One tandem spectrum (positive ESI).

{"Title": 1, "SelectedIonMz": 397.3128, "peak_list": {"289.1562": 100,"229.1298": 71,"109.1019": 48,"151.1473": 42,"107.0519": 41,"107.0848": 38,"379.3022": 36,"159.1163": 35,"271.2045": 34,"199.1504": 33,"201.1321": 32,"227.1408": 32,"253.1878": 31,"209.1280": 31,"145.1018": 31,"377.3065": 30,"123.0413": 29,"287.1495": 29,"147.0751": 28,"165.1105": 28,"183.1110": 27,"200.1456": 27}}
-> Tentative composition C27H41O2+. Much of the strong signal is not assigned to this ion. tR 407 s.

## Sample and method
Organisms in the study include: Homo sapiens, Rattus norvegicus
MS platform: maXis
Preparation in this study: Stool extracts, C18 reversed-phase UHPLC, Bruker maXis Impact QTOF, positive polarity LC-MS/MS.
Material: stool
Method: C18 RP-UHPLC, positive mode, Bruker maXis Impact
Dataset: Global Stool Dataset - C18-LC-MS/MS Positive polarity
Keywords: Stool
Repository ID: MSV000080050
